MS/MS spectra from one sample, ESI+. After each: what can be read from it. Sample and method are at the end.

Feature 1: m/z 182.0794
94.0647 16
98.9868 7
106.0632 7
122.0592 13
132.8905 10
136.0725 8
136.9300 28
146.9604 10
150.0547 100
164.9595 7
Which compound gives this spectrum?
C9H12NO3+; most likely C9H11NO3 as [M+H]+. No structure assigned. (p = 0.82). RT 3.5 min.
Assigned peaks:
  m/z 94.0647 C6H8N+
  m/z 122.0592 C7H8NO+
  m/z 150.0547 C8H8NO2+
Structure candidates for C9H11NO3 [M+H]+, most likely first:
  3-hydroxy-5-(methoxymethyl)-2-methylpyridine-4-carbaldehyde, COCc1cnc(C)c(O)c1C=O, p=0.17
  none of these, p=0.83

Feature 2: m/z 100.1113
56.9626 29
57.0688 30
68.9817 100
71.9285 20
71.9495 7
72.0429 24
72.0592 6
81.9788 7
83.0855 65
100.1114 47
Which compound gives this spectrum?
Composition C6H14N+; not identified further. RT 3.6 min.

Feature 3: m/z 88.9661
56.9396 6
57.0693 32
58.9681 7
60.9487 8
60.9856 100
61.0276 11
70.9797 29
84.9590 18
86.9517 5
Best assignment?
Reads as inorganic or metal-containing ion. (p = 0.80). RT 3.4 min.

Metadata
Species: Mus musculus
MS platform: 6545 Q-TOF LC/MS
Preparation in this study: BALF extracted with chloroform-methanol-water (1:3:1); Agilent 6545 Q-TOF, Poroshell 120 SB-C18 reversed-phase column, positive ESI mode, MS1 threshold 1E4, MS2 1E3.
Extract: chloroform-methanol-water (1:3:1)
Material: bronchoalveolar lavage fluid
Health: ARDS
Latitude and longitude as deposited: 40.00 N, 83.02 W
Treatment: ARDS, LPS
Dataset: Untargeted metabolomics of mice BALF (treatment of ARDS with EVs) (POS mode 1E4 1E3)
